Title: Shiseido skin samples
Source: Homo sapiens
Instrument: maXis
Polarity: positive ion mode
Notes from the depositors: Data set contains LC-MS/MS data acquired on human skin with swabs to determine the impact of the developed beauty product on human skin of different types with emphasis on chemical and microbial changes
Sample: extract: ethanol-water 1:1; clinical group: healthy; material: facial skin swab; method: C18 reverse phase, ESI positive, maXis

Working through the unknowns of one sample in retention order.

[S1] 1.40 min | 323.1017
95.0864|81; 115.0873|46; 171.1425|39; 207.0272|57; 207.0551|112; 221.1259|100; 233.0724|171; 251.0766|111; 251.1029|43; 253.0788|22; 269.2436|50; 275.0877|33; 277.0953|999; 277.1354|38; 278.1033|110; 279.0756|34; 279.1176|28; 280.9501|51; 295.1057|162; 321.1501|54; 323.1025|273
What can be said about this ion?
Tentative composition C18H15N2O4+. This scan alone may not settle the call.
Possible structures for C18H14N2O4 [M+H]+ (probability): CC(C(=O)O)N1C(=O)c2ccccc2N2C(=O)c3ccccc3C21 (in silico) (0.12); other (0.88)
Assigned peaks: m/z 207.0551 C13H7N2O+; m/z 233.0724 C15H9N2O+; m/z 277.0953 C17H13N2O2+; m/z 295.1057 C17H15N2O3+; m/z 323.1025 C18H15N2O4+ precursor

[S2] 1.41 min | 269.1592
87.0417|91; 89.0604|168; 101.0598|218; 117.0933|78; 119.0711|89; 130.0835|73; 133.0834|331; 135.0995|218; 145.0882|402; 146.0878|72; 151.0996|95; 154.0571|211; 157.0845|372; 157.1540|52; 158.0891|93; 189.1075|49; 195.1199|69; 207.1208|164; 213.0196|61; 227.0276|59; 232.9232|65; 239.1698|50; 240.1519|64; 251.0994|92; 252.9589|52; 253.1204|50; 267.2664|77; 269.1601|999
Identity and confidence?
The ion is C11H25O7+. This scan alone may not settle the call.

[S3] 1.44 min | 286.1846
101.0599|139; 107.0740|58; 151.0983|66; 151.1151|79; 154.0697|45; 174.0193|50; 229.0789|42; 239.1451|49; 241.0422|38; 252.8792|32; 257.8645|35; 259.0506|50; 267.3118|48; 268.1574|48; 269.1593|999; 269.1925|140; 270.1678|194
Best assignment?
C11H28NO7+; most likely C11H24O7 as [M+NH4]+. No structure assigned. This scan alone may not settle the call.
Possible structures for C11H24O7 [M+NH4]+ (probability): 1,3-bis[2-(2-hydroxyethoxy)ethoxy]propan-2-ol, OCCOCCOCC(O)COCCOCCO (0.24); OCCOCC(CO)(COCCO)COCCO (0.09); COCC(O)COCC(O)COCC(O)COC (0.04); COCC(CO)(CO)COCC(CO)(CO)CO (0.04); OCCOCCOCCOCC(CO)(CO)CO (0.03); other (0.56)
Assigned peaks: m/z 101.0599 C5H9O2+; m/z 151.0983 C6H15O4+; m/z 154.0697 C4H12NO5+; m/z 269.1593 C11H25O7+

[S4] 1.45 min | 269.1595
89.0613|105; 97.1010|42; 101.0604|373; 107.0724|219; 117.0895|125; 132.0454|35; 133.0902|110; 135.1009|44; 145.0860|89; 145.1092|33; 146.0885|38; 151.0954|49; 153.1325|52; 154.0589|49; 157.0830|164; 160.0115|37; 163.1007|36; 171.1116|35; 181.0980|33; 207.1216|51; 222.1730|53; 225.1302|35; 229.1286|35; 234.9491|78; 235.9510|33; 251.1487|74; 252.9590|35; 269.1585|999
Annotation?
C11H25O7+; most likely C11H24O7 as [M+H]+. No structure assigned. This scan alone may not settle the call.
Possible structures for C11H24O7 [M+H]+ (probability): 1,3-bis[2-(2-hydroxyethoxy)ethoxy]propan-2-ol, OCCOCCOCC(O)COCCOCCO (0.11); OCCOCCOCCOCC(O)COCCO (in silico) (0.06); other (0.83)
Assigned peaks: m/z 89.0613 C4H9O2+; m/z 97.1010 C7H13+; m/z 101.0604 C5H9O2+; m/z 117.0895 C6H13O2+; m/z 135.1009 C6H15O3+; m/z 145.0860 C7H13O3+; m/z 151.0954 C6H15O4+; m/z 207.1216 C9H19O5+; m/z 251.1487 C11H23O6+; m/z 269.1585 C11H25O7+ precursor

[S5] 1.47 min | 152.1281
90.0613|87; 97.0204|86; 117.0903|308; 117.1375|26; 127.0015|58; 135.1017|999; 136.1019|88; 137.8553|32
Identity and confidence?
C6H18NO3+; most likely C6H14O3 as [M+NH4]+. No structure assigned. This scan alone may not settle the call.
Possible structures for C6H14O3 [M+NH4]+ (probability): 2-(2-Ethoxyethoxy)ethanol, CCOCCOCCO (0.25); 1,1'-oxydi-2-propanol, CC(O)COCC(C)O (0.05); 3-(3-hydroxypropoxy)propan-1-ol, OCCCOCCCO (0.04); other (0.66)
Assigned peaks: m/z 117.0903 C6H13O2+; m/z 135.1017 C6H15O3+

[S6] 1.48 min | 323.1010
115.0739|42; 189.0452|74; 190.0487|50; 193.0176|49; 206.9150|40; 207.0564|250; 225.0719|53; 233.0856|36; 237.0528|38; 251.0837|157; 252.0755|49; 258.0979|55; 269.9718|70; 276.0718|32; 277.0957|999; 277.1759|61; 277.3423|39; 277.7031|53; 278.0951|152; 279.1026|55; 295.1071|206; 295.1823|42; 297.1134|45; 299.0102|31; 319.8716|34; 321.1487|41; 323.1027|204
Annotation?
Tentative composition C18H15N2O4+. This scan alone may not settle the call.
Assigned peaks: m/z 190.0487 C10H8NO3+; m/z 207.0564 C13H7N2O+; m/z 251.0837 C15H11N2O2+; m/z 277.0957 C17H13N2O2+; m/z 295.1071 C17H15N2O3+; m/z 323.1027 C18H15N2O4+ precursor

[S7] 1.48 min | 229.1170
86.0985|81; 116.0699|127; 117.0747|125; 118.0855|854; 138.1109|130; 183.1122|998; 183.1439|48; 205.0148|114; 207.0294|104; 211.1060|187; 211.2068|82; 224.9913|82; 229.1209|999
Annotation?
C10H17N2O4+; most likely C10H16N2O4 as [M+H]+. No structure assigned. Likely class: Carboxylic acids and derivatives.
Possible structures for C10H16N2O4 [M+H]+ (probability): Pyroglutamylvaline, CC(C)C(NC(=O)C1CCC(=O)N1)C(=O)O (0.26); other (0.74)
Assigned peaks: m/z 116.0699 C5H10NO2+; m/z 118.0855 C5H12NO2+; m/z 183.1122 C9H15N2O2+; m/z 211.1060 C10H15N2O3+; m/z 229.1209 C10H17N2O4+ precursor

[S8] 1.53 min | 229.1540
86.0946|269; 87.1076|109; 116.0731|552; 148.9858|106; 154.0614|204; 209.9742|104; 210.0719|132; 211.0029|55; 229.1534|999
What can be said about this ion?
The ion is C11H21N2O3+. This scan alone may not settle the call.

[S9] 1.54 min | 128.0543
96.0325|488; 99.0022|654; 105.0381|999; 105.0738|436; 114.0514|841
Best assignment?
Tentative composition C6H10NS+. This scan alone may not settle the call. Some main peaks are unassigned, so the spectrum may be mixed.

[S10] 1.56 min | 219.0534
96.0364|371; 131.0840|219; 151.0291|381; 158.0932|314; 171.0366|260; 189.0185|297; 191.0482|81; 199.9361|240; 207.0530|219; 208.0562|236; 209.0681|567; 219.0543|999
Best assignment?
Likely calcium adduct ion: CaC7H15O5+. This scan alone may not settle the call.

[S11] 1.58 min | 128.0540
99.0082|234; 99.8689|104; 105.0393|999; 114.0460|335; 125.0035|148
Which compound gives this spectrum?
Tentative composition C6H10NS+. This scan alone may not settle the call. Some main peaks are unassigned, so the spectrum may be mixed.

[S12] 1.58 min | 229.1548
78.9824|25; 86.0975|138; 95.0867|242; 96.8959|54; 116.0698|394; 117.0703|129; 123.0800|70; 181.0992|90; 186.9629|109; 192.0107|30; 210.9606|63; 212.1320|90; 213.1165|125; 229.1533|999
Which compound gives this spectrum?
C11H21N2O3+; most likely C11H20N2O3 as [M+H]+. No structure assigned. Likely class: Carboxylic acids and derivatives.
Possible structures for C11H20N2O3 [M+H]+ (probability): H-Ile-Pro-OH, CCC(C)C(N)C(=O)N1CCCC1C(=O)O (0.13); other (0.87)
Assigned peaks: m/z 86.0975 C5H12N+; m/z 95.0867 C7H11+; m/z 116.0698 C5H10NO2+; m/z 123.0800 C8H11O+; m/z 181.0992 C9H13N2O2+; m/z 229.1533 C11H21N2O3+ precursor

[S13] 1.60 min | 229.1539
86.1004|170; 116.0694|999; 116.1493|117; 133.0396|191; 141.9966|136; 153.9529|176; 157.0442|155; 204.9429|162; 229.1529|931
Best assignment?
The ion is C11H21N2O3+. This scan alone may not settle the call.

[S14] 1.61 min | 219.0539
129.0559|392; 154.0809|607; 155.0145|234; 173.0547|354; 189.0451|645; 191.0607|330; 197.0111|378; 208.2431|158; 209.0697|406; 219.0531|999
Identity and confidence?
Likely calcium adduct ion: CaC7H15O5+. This scan alone may not settle the call.

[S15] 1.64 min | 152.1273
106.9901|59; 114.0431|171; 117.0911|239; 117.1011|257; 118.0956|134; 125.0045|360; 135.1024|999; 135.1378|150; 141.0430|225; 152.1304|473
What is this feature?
Tentative composition C6H18NO3+. This scan alone may not settle the call.

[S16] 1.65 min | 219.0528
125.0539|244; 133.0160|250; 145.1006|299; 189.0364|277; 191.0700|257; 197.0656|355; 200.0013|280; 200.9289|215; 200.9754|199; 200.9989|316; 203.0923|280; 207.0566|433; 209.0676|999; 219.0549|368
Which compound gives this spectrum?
Likely calcium adduct ion: CaC7H15O5+. This scan alone may not settle the call.

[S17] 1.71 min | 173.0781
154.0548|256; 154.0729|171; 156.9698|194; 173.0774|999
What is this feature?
Tentative composition C6H14NaO4+. This ion alone may not settle the call.

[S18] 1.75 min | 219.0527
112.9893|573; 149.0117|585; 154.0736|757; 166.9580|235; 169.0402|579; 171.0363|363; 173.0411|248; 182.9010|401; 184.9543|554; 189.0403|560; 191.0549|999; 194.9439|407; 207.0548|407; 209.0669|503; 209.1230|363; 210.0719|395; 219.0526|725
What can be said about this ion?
Likely calcium adduct ion: CaC7H15O5+. This scan alone may not settle the call.

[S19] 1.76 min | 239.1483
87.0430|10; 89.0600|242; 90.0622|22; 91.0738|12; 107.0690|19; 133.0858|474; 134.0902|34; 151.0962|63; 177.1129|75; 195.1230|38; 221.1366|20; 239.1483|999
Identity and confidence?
Likely pentaethylene glycol, OCCOCCOCCOCCOCCO (C10H22O6, [M+H]+). Likely class: Organooxygen compounds.
Possible structures for C10H22O6 [M+H]+ (probability): pentaethylene glycol, OCCOCCOCCOCCOCCO (0.88); other (0.12)
Assigned peaks: m/z 89.0600 C4H9O2+ (piece *CCOCCO); m/z 133.0858 C6H13O3+ (piece *CCOCCOCCO); m/z 151.0962 C6H15O4+ (piece *OCCOCCOCCO); m/z 177.1129 C8H17O4+ (piece *CCOCCOCCOCCO); m/z 195.1230 C8H19O5+; m/z 221.1366 C10H21O5+; m/z 239.1483 C10H23O6+ precursor
